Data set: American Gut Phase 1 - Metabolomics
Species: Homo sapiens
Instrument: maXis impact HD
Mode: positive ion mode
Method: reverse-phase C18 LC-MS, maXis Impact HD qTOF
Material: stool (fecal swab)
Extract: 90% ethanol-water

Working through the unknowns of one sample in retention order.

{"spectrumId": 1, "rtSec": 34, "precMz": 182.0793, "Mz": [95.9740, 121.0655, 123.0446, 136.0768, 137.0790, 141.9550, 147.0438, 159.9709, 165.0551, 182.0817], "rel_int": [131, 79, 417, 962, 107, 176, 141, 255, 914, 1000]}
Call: No confident formula. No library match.

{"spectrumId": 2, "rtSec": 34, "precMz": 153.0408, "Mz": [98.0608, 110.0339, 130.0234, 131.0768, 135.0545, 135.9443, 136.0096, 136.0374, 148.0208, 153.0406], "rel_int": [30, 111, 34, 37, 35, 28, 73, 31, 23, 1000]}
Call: [M+H]+ of C5H4N4O2; best candidate, uncertain: Oxypurinol, O=c1nc2[nH][nH]cc-2c(=O)[nH]1.

{"spectrumId": 3, "rtSec": 36, "precMz": 182.0813, "Mz": [97.9686, 119.0507, 123.0453, 131.9745, 136.0758, 141.9588, 147.0438, 159.9702, 165.0539, 182.0811], "rel_int": [117, 98, 278, 57, 1000, 151, 71, 284, 583, 804], "ion": ["", "", "", "", "C8H10NO+ tyrosine immonium", "", "C9H7O2+ (loss of H2O + NH3)", "", "C9H9O3+ (loss of NH3)", "C9H12NO3+ precursor"]}
Call: Likely Tyrosine, NC(Cc1ccc(O)cc1)C(=O)O (C9H11NO3, [M+H]+). Class: Carboxylic acids and derivatives. This scan alone may not settle the call. (p = 0.77).
Structure candidates for C9H11NO3 [M+H]+, most likely first: 77% Tyrosine, NC(Cc1ccc(O)cc1)C(=O)O | 23% not listed

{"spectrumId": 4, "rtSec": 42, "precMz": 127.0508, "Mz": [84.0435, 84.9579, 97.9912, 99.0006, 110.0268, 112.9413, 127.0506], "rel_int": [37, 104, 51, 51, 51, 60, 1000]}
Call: Ion formula C5H7N2O2+; adduct and structure open. This scan alone may not settle the call.

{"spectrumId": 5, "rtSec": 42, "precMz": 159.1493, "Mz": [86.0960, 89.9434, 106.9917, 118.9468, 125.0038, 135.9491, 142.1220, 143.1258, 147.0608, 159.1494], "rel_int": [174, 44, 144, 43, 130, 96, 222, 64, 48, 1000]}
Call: Likely formula C8H18N2O ([M+H]+, ion C8H19N2O+).

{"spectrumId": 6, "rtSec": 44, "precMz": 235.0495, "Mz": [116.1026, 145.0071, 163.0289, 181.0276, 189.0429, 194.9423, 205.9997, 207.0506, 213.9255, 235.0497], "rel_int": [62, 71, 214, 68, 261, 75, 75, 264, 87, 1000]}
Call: Reads as metal adduct ion. This scan alone may not settle the call. (p = 0.88)

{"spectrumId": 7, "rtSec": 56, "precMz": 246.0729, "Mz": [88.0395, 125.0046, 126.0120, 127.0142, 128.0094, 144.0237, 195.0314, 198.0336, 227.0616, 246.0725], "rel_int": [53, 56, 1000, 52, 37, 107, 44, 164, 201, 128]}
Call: Probably not a sample metabolite as such: iron adduct ion, FeC10H22OS+. (p = 0.53)

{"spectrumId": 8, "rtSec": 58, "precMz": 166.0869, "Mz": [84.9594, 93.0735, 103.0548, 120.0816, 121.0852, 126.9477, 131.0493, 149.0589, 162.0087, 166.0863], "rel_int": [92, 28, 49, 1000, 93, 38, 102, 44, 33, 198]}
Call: Ion formula C9H12NO2+; adduct and structure open. This scan alone may not settle the call.

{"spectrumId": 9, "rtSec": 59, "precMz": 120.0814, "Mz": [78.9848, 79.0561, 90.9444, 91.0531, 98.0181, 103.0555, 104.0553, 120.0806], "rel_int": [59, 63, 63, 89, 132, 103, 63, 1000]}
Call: Ion formula C8H10N+; adduct and structure open. This scan alone may not settle the call.

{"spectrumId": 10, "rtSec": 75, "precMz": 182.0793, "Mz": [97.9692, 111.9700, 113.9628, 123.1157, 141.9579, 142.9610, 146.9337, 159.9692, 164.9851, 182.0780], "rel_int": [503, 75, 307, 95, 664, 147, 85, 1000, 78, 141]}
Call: Reads as inorganic or metal-containing ion. (p = 0.80)

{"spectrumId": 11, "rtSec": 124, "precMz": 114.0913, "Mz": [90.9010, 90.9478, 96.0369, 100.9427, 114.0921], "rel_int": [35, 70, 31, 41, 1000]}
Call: Ion formula C6H12NO+; adduct and structure open.

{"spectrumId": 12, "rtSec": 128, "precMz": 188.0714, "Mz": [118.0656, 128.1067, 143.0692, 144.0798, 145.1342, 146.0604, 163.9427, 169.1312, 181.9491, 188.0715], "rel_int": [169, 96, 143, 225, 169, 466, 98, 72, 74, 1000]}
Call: Ion formula C11H10NO2+; adduct and structure open.

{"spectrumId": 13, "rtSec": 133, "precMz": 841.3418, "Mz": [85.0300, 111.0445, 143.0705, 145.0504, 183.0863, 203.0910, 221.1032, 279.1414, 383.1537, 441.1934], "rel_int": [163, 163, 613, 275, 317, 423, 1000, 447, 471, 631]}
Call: By mass alone: 143.0705 C7H11O3+, 111.0445 C6H7O2+. No confident formula. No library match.

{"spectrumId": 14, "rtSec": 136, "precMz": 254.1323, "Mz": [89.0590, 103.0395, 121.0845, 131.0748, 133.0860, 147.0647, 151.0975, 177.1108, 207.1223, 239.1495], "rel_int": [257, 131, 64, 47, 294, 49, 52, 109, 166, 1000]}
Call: By mass alone: 89.0590 C4H9O2+. No confident formula. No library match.

{"spectrumId": 15, "rtSec": 139, "precMz": 190.0496, "Mz": [116.0507, 138.9794, 144.0449, 147.9828, 149.9667, 154.9716, 162.0553, 163.0617, 167.9768, 190.0507], "rel_int": [35, 30, 177, 27, 35, 39, 294, 68, 133, 1000], "ion": ["", "", "C9H6NO+ (loss of CH2O2)", "", "", "", "C9H8NO2+ (loss of CO)", "", "", "C10H8NO3+ precursor"]}
Call: Likely Kynurenic acid, O=C(O)c1cc(=O)c2ccccc2[nH]1 (C10H7NO3, [M+H]+). Class: Quinolines and derivatives. This scan alone may not settle the call. (p = 0.74).
Structure candidates for C10H7NO3 [M+H]+, most likely first: 74% Kynurenic acid, O=C(O)c1cc(=O)c2ccccc2[nH]1 | 5% 8-hydroxy-2-quinolinecarboxylic acid, O=C(O)c1ccc2cccc(O)c2n1 | 21% not listed

{"spectrumId": 16, "rtSec": 140, "precMz": 180.0660, "Mz": [97.9896, 101.0778, 105.0338, 106.0382, 120.0510, 121.0618, 134.9775, 166.9826, 177.0288, 180.0684], "rel_int": [73, 69, 1000, 151, 67, 67, 69, 69, 80, 117], "ion": ["", "", "C7H5O+ (loss of C2H5NO2)", "", "", "", "", "", "", ""]}
Call: Ion formula probably C9H10NO3+. (p = 0.76)

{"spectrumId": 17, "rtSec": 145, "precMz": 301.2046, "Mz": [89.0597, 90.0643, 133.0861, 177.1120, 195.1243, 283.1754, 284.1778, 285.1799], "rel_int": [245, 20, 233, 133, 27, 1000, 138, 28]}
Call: By mass alone: 89.0597 C4H9O2+. No confident formula. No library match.

{"spectrumId": 18, "rtSec": 145, "precMz": 367.1299, "Mz": [164.0699, 182.0846, 189.0449, 207.0552, 233.0656, 251.0824, 277.0951, 306.8046, 321.1239, 322.1208], "rel_int": [104, 87, 152, 96, 124, 136, 191, 77, 1000, 195], "ion": ["C9H10NO2+", "", "", "C13H7N2O+", "", "C15H11N2O2+", "C17H13N2O2+ (loss of C3H6O3)", "", "C19H17N2O3+ (loss of CH2O2)", ""]}
Call: Ion formula probably C20H19N2O5+. This scan alone may not settle the call. (p = 0.85)

{"spectrumId": 19, "rtSec": 148, "precMz": 551.2120, "Mz": [134.0838, 241.0814, 287.0192, 287.0996, 287.1411, 288.1014, 289.1059, 469.1967, 503.2520, 549.2703], "rel_int": [56, 45, 48, 1000, 47, 162, 109, 53, 53, 45], "ion": ["", "C10H13N2O5+", "", "", "", "", "", "C25H29N2O7+ (loss of CH3N2NaO)", "", ""]}
Call: Likely Phenylacetylglutamine, NC(=O)CCC(NC(=O)Cc1ccccc1)C(=O)O (C13H16N2O4, [2M+Na]+). Class: Carboxylic acids and derivatives. This ion alone may not settle the call. (p = 0.89)

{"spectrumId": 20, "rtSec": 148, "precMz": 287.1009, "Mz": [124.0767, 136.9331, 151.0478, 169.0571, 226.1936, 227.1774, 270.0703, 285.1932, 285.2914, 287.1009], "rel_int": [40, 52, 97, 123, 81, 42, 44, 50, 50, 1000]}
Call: Ion formula C13H16N2NaO4+; adduct and structure open. This scan alone may not settle the call.

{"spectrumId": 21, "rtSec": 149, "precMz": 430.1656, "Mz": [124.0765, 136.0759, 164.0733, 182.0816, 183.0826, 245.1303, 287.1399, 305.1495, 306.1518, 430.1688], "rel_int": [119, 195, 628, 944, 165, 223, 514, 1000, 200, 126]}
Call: By mass alone: 136.0759 C8H10NO+. No confident formula. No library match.

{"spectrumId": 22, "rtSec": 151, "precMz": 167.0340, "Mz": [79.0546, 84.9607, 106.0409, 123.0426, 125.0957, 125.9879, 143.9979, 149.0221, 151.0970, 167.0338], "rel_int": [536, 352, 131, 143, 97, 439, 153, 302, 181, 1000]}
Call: Likely formula C8H6O4 ([M+H]+, ion C8H7O4+).

{"spectrumId": 23, "rtSec": 154, "precMz": 322.1767, "Mz": [121.0776, 122.0606, 135.0858, 138.0920, 163.0858, 168.0666, 181.0963, 185.0930, 186.0964, 322.1793], "rel_int": [102, 113, 161, 402, 344, 260, 1000, 488, 298, 313], "ion": ["", "C7H8NO+", "", "C8H12NO+", "C9H11N2O+", "", "C9H13N2O2+", "", "", "C16H24N3O4+ precursor"]}
Call: Ion formula probably C16H24N3O4+. This scan alone may not settle the call. (p = 0.72)

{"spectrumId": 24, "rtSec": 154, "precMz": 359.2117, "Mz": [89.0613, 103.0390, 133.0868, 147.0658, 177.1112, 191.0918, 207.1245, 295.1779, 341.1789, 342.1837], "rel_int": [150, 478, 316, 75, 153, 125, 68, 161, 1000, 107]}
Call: Probably not a sample metabolite as such: magnesium adduct ion, MgC17H35O4S+. (p = 0.81)

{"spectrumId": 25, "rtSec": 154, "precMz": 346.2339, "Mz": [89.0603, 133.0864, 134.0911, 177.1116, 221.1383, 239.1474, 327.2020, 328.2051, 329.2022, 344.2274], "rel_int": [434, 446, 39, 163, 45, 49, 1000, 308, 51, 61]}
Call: By mass alone: 133.0864 C6H13O3+, 89.0603 C4H9O2+. No confident formula. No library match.

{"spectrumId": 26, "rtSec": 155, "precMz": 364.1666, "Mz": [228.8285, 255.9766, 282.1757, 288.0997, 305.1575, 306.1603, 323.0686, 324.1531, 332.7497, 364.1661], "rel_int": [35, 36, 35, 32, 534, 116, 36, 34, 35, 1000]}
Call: Ion formula probably C21H22N3O3+. This scan alone may not settle the call.

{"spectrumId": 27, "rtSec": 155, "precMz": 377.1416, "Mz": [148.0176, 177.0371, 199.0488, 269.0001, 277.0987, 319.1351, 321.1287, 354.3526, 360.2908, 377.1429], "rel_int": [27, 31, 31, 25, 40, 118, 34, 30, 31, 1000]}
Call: Ion formula probably C14H26NaO10+. This scan alone may not settle the call.

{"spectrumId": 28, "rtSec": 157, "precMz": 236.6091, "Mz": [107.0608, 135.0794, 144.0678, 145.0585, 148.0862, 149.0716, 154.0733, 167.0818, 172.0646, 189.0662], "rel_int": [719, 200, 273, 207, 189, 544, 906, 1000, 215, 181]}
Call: No confident formula. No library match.

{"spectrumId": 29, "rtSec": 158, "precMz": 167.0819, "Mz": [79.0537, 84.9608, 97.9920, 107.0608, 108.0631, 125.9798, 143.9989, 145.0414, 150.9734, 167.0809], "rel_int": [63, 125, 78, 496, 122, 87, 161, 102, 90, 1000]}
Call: Likely formula C8H10N2O2 ([M+H]+, ion C8H11N2O2+).

{"spectrumId": 30, "rtSec": 160, "precMz": 306.1354, "Mz": [144.0656, 145.0710, 159.0533, 167.0807, 172.0668, 173.0699, 278.1447, 289.1083, 290.1105, 306.1367], "rel_int": [210, 133, 266, 184, 310, 118, 100, 1000, 146, 478], "ion": ["", "", "C7H5N5+•", "C6H9N5O+•", "", "", "", "C17H13N4O+ (loss of NH3)", "", "C17H16N5O+ precursor"]}
Call: Ion formula probably C17H16N5O+. (p = 0.57)

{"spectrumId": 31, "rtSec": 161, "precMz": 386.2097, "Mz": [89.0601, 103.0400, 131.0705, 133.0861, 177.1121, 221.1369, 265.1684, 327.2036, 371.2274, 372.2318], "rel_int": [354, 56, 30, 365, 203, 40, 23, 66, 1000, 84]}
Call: Probably not a sample metabolite as such: magnesium adduct ion, MgC13H34N2O9+. This scan alone may not settle the call. (p = 0.71)

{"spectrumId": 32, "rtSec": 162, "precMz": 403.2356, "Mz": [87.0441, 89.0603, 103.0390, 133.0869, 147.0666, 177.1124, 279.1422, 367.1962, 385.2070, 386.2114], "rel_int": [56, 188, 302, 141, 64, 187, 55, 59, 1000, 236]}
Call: Probably not a sample metabolite as such: magnesium adduct ion, MgC14H36N4O6Na+. (p = 0.73)

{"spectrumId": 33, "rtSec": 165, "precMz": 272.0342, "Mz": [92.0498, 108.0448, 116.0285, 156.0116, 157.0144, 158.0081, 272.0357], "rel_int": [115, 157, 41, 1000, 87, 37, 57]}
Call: [M+H]+ of C9H10N4O2S2; best candidate, uncertain: sulfamethizole, Cc1nnc(NS(=O)(=O)c2ccc(N)cc2)s1. What was isolated is the M+1 isotope of that ion. (p = 0.61)

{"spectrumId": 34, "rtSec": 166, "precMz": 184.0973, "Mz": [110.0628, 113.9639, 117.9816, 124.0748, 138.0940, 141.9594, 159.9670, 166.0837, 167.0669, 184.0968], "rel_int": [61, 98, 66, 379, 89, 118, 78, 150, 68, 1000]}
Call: Likely formula C9H13NO3 ([M+H]+, ion C9H14NO3+).
